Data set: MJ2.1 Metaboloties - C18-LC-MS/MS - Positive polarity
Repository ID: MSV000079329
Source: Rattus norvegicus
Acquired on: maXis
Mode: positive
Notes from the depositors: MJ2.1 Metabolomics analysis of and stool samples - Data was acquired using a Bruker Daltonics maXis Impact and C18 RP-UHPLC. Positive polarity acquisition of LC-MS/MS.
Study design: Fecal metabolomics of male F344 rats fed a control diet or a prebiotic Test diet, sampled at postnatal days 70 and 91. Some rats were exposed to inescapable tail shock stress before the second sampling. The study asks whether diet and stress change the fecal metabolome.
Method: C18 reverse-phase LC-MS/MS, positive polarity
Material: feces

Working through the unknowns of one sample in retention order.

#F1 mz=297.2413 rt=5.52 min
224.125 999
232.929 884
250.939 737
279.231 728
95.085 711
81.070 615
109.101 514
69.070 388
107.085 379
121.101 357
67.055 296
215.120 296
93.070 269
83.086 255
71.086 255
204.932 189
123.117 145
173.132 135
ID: Best ion formula, uncertain: C18H33O3+.
Assigned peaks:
- 67.055: C5H7+
- 69.070: C5H9+
- 71.086: C5H11+
- 81.070: C6H9+
- 83.086: C6H11+
- 93.070: C7H9+
- 95.085: C7H11+
- 107.085: C8H11+
- 109.101: C8H13+
- 121.101: C9H13+
- 123.117: C9H15+
- 279.231: C18H31O2+ loss of H2O

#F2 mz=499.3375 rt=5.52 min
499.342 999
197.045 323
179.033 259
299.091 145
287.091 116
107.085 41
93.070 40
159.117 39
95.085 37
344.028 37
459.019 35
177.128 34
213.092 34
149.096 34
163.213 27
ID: Best ion formula, uncertain: C29H48NaO5+. This ion alone may not settle the call.
Assigned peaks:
- 93.070: C7H9+
- 95.085: C7H11+
- 107.085: C8H11+
- 149.096: C10H13O+
- 159.117: C12H15+
- 177.128: C12H17O+
- 179.033: C9H7O4+
- 197.045: C9H9O5+
- 213.092: C14H13O2+
- 499.342: precursor

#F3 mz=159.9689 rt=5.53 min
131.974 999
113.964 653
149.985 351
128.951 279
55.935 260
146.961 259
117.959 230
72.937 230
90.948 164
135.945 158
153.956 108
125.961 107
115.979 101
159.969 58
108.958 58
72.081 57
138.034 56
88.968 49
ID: Reads as inorganic or metal-containing ion.

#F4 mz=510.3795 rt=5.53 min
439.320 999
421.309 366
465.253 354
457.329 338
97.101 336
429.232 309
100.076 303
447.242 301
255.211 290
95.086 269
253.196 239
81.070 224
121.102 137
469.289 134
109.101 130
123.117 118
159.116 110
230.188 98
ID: Best ion formula, uncertain: C29H52NO6+. This scan alone may not settle the call.
Assigned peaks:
- 81.070: C6H9+
- 95.086: C7H11+
- 97.101: C7H13+
- 109.101: C8H13+
- 121.102: C9H13+
- 123.117: C9H15+
- 159.116: C12H15+
- 253.196: C19H25+
- 255.211: C19H27+
- 421.309: C29H41O2+ loss of H11NO4
- 439.320: C29H43O3+ loss of H9NO3

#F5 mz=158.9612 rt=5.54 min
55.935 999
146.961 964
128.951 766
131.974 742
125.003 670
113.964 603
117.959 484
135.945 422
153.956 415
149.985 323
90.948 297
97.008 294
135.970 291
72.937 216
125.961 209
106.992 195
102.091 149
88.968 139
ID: Reads as inorganic or metal-containing ion.

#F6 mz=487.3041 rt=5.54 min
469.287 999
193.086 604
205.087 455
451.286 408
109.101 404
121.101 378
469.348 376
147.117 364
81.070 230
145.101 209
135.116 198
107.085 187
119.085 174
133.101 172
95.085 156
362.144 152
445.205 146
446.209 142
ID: Composition C29H43O6+; not identified further.
Assigned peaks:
- 81.070: C6H9+
- 95.085: C7H11+
- 107.085: C8H11+
- 109.101: C8H13+
- 119.085: C9H11+
- 121.101: C9H13+
- 133.101: C10H13+
- 135.116: C10H15+
- 145.101: C11H13+
- 147.117: C11H15+
- 193.086: C11H13O3+
- 205.087: C12H13O3+
- 451.286: C29H39O4+ loss of 2 H2O
Chance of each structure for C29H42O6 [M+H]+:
- Kendomycin, CC1=CC(C)CCC2OC(C3=C(O)C(=O)C(C)=C4OC(O)(C=C43)C(C)CC(C)C1)C(C)C(O)C2C (12%)
- none of these (88%)

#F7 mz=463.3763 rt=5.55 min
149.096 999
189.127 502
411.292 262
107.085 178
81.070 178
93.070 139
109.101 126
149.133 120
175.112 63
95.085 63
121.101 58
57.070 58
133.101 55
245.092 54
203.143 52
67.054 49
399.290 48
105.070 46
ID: C29H51O4+; most likely C29H50O4 as [M+H]+. No structure assigned.
Assigned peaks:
- 57.070: C4H9+
- 67.054: C5H7+
- 81.070: C6H9+
- 93.070: C7H9+
- 95.085: C7H11+
- 105.070: C8H9+
- 107.085: C8H11+
- 109.101: C8H13+
- 121.101: C9H13+
- 133.101: C10H13+
- 149.096: C10H13O+
- 149.133: C11H17+
- 175.112: C12H15O+
- 189.127: C13H17O+
- 203.143: C14H19O+

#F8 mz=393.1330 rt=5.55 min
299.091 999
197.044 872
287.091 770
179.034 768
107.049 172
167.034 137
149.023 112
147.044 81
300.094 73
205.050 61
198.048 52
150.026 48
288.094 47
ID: [M+H]+ of C23H20O6; a weak lead is methylphelligrin A, COc1cc2c(c(O)c1Cc1ccccc1O)C(=O)CC(c1ccc(O)cc1)O2 or something close to it. Class: Diarylheptanoids.
Assigned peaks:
- 107.049: C7H7O+
- 147.044: C9H7O2+
- 149.023: C8H5O3+
- 167.034: C8H7O4+
- 179.034: C9H7O4+
- 197.044: C9H9O5+
- 205.050: C11H9O4+
- 287.091: C16H15O5+
- 299.091: C17H15O5+ loss of C6H6O
Chance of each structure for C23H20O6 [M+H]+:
- COc1cc(O)c(Cc2ccccc2O)c(O)c1C(=O)C=Cc1ccc(O)cc1 (17%)
- methylphelligrin A, COc1cc2c(c(O)c1Cc1ccccc1O)C(=O)CC(c1ccc(O)cc1)O2 (14%)
- Methylphelligrin B, COc1cc(O)c2c(c1Cc1ccccc1O)OC(c1ccc(O)cc1)CC2=O (11%)
- COc1cc(O)c(Cc2ccccc2O)c2c1C(=O)CC(c1ccc(O)cc1)O2 (in silico) (10%)
- none of these (48%)
